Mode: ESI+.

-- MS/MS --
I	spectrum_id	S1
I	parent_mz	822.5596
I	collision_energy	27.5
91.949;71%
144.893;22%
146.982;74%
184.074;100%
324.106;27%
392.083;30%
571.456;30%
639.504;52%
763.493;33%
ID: Ion formula probably C44H82NNaO9P+. Confidence 0.55. tR 456 s.
Peak formulas, by exact mass: 763.493: C41H73NaO9P+ (loss of C3H9N) | 146.982: C2H5NaO4P+

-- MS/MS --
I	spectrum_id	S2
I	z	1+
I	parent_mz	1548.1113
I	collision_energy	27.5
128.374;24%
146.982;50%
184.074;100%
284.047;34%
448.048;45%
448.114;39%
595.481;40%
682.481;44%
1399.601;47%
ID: Ion formula probably C84H161N2O18P2+. This ion alone may not settle the call. tR 472 s.

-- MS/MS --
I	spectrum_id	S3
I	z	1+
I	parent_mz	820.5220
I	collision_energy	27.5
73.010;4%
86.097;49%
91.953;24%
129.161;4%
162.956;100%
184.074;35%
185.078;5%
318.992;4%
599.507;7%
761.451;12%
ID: Mass differences fit C3H9N to 761.451. Small ions: 86.097 C5H12N+. tR 480 s.

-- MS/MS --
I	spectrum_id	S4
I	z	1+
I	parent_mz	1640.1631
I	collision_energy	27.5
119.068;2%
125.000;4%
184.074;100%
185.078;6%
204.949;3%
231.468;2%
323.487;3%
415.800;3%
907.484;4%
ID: Ion formula probably C94H165N2O16P2+. tR 530 s.
Peak formulas, by exact mass: 184.074: C5H15NO4P+

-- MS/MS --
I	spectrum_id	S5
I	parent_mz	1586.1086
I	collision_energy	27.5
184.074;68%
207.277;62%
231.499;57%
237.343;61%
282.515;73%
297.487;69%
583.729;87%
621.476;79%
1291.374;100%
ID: Composition C88H160N2NaO16P2+; not identified further. This ion alone may not settle the call. Some main peaks are unassigned, so the spectrum may be mixed. tR 542 s.

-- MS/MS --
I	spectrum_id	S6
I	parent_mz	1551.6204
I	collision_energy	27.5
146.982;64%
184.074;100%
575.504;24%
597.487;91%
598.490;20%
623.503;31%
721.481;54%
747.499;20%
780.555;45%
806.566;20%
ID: Likely multiply charged ion. This ion alone may not settle the call. Confidence 0.90. tR 556 s.

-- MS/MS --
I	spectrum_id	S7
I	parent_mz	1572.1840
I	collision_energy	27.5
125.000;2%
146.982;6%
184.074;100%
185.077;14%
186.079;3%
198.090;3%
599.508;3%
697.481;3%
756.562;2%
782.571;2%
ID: Likely the lipid PC 36:2 (C44H84NO8P, [2M+H]+). This ion alone may not settle the call. Confidence 0.87. tR 628 s.
Peak formulas, by exact mass: 184.074: C5H15NO4P+

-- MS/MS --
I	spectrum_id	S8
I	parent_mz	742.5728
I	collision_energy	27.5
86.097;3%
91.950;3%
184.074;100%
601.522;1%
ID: Likely formula C42H80NO7P ([M+H]+, ion C42H81NO7P+). Class: Glycerophospholipids. Confidence 0.88. tR 632 s.
Peak formulas, by exact mass: 184.074: C5H15NO4P+

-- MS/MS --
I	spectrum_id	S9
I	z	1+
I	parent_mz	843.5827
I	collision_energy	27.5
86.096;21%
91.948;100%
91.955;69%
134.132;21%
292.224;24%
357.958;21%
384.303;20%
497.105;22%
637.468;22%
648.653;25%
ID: Small ions: 86.096 C5H12N+. Often a marker: 86.096 (leucine or isoleucine immonium); isomers are possible. tR 635 s.

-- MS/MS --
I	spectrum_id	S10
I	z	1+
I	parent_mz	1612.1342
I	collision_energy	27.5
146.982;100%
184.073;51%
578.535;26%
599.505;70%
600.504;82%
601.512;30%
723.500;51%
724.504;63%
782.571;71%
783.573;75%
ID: Ion formula probably C92H161N2O16P2+. This ion alone may not settle the call. Some main peaks are unassigned, so the spectrum may be mixed. tR 638 s.

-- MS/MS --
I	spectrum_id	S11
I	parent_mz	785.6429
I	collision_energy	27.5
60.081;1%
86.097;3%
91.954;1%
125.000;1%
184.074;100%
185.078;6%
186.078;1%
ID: Likely the lipid SM 40:3;O2 (C45H87N2O6P, [M+H]+). The selected precursor is its M+2 isotope peak. Confidence 0.71. tR 652 s.

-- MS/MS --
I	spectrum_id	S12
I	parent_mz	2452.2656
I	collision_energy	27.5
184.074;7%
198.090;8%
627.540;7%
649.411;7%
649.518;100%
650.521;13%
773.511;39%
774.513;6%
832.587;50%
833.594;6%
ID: Likely multiply charged ion. This ion alone may not settle the call. Confidence 0.90. tR 660 s.

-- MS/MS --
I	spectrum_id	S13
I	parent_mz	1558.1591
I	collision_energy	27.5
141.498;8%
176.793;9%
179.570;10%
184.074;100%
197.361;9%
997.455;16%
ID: Likely the lipid PC O-36:4 (C44H82NO7P, [2M+Na]+). This ion alone may not settle the call. Confidence 0.78. tR 673 s.

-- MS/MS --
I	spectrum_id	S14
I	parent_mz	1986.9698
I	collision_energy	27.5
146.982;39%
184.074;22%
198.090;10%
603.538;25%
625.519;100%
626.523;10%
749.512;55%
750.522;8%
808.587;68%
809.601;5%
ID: Likely multiply charged ion. This ion alone may not settle the call. Confidence 0.90. tR 680 s.

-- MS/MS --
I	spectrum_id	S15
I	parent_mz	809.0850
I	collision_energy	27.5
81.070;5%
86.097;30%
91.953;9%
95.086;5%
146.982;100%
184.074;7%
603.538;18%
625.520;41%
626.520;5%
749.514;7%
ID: Small ions: 95.086 C7H11+, 86.097 C5H12N+. tR 687 s.

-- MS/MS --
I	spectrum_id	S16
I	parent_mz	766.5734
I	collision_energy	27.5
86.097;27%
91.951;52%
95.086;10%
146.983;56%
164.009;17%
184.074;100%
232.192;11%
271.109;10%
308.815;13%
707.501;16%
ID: Ion formula probably C44H81NO7P+. Class: Glycerophospholipids. Confidence 0.79. tR 717 s.
Peak formulas, by exact mass: 707.501: C41H72O7P+ (loss of C3H9N) | 271.109: C13H20O4P+ | 232.192: C12H26NO3+ | 184.074: C5H15NO4P+ | 95.086: C7H11+ | 86.097: C5H12N+

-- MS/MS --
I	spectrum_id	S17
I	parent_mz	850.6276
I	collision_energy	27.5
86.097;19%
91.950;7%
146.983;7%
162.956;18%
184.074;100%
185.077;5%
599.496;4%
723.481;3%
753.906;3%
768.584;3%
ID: Ion formula probably C49H89NO8P+. The spectrum may be mixed. tR 717 s.
Peak formulas, by exact mass: 184.074: C5H15NO4P+ | 86.097: C5H12N+

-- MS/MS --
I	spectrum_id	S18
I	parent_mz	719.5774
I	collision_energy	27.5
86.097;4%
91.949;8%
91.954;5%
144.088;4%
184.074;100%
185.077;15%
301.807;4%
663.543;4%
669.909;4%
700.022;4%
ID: Likely the lipid PC O-32:1 (C40H80NO7P, [M+H]+). The selected precursor is its M+1 isotope peak. Confidence 0.86. tR 717 s.

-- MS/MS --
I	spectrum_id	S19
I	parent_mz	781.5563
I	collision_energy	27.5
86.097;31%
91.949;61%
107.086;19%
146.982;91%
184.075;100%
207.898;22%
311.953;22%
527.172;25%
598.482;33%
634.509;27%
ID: Composition C42H80NNaO8P+; not identified further. Class: Glycerophospholipids. The selected precursor is its M+1 isotope peak. Confidence 0.96. tR 717 s.

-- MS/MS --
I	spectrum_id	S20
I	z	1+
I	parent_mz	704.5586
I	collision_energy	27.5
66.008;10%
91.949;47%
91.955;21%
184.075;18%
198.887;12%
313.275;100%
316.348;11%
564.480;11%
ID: Ion formula probably C39H79NO7P+. Confidence 0.80. tR 869 s.
Peak formulas, by exact mass: 564.480: C31H67NO5P+ (loss of C8H12O2) | 313.275: C19H37O3+

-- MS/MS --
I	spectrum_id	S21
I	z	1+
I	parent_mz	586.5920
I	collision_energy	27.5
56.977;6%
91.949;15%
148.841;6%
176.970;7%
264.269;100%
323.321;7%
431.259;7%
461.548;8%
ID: Ion formula probably C40H76NO+. This ion alone may not settle the call. Confidence 0.77. tR 931 s.
Peak formulas, by exact mass: 264.269: C18H34N+

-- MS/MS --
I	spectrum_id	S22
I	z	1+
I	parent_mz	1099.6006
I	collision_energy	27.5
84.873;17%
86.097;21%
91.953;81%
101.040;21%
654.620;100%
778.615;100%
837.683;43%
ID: Small ions: 101.040 C8H5+, 86.097 C5H12N+. Often a marker: 86.097 (leucine or isoleucine immonium); isomers are possible. tR 1009 s.

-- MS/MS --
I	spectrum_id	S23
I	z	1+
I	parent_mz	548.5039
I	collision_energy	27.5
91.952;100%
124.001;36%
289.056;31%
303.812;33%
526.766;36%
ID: Likely inorganic or metal-containing ion. Confidence 0.65. tR 1058 s.

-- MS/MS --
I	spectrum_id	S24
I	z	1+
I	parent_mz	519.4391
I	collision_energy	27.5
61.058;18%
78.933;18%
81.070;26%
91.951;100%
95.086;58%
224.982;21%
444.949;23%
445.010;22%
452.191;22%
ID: Ion formula probably C33H59O4+. This scan alone may not settle the call. Some main peaks are unassigned, so the spectrum may be mixed. tR 1151 s.

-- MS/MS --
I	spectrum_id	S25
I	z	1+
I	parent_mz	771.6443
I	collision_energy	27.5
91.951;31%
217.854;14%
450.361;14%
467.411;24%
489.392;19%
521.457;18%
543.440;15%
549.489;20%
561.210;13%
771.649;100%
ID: Composition C47H88NaO6+; not identified further. This scan alone may not settle the call. tR 1168 s.

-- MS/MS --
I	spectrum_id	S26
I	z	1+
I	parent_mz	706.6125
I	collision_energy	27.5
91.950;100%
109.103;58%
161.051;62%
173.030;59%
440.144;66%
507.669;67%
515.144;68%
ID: Ion formula probably C47H80NO3+. This ion alone may not settle the call. Some main peaks are unassigned, so the spectrum may be mixed. tR 1169 s.

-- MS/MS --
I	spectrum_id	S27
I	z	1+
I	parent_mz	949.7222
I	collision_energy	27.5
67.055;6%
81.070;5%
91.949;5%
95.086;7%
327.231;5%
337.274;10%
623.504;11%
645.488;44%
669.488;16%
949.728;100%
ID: Likely formula C61H98O6 ([M+Na]+, ion C61H98NaO6+). Class: Glycerolipids. Confidence 0.80. tR 1171 s.
Peak formulas, by exact mass: 949.728: C61H98NaO6+ (precursor) | 95.086: C7H11+ | 81.070: C6H9+ | 67.055: C5H7+

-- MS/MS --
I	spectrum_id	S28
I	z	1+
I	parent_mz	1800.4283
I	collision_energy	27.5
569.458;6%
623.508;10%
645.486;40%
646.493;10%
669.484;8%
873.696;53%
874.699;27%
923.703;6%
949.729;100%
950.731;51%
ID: Ion formula probably C116H192NaO12+. This ion alone may not settle the call. Some main peaks are unassigned, so the spectrum may be mixed. tR 1171 s.

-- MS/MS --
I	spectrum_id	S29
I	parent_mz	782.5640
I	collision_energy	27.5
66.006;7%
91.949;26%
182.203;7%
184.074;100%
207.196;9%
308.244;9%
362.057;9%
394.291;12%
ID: Ion formula probably C44H81NO8P+. Confidence 0.61. tR 1179 s.
Peak formulas, by exact mass: 308.244: C15H34NO5+ | 184.074: C5H15NO4P+

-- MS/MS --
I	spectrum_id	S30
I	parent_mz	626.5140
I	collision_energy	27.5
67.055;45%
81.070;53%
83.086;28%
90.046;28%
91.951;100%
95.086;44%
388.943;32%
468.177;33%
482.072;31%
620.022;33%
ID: Small ions: 95.086 C7H11+, 83.086 C6H11+, 81.070 C6H9+, 67.055 C5H7+. tR 1179 s.

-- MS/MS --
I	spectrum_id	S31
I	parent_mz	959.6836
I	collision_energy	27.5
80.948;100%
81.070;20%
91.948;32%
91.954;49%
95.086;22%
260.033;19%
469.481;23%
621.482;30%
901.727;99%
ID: Small ions: 95.086 C7H11+, 81.070 C6H9+. tR 1201 s.

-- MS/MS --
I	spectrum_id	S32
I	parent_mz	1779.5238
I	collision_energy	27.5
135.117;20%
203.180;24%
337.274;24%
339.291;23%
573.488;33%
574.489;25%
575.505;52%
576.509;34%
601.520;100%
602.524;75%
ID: Composition C114H204NO12+; not identified further. This ion alone may not settle the call. Some main peaks are unassigned, so the spectrum may be mixed. tR 1215 s.

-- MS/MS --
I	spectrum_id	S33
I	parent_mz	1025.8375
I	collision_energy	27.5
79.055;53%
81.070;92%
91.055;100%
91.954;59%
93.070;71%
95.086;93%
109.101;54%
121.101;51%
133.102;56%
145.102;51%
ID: Small ions: 145.102 C11H13+, 133.102 C10H13+, 121.101 C9H13+, 109.101 C8H13+, 95.086 C7H11+, 93.070 C7H9+, 91.055 C7H7+, 81.070 C6H9+, 79.055 C6H7+. Often a marker: 91.055 (benzyl or tropylium); isomers are possible. tR 1223 s.

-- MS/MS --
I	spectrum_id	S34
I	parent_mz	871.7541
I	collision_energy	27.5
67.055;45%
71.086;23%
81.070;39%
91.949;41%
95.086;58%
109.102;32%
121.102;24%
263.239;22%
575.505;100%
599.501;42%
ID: Ion formula probably C55H100NO6+. tR 1227 s.

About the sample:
Source: Mus musculus
Instrument: Thermo Q Exactive Orbitrap
Treatment: vehicle
Material: blood plasma
Medium: high-fat diet
Sample: diet: HFD; chromatography: Reversed phase; Thermo Acclaim C30 (150 x 2.1mm,3um); sample source: Plasma
Dataset: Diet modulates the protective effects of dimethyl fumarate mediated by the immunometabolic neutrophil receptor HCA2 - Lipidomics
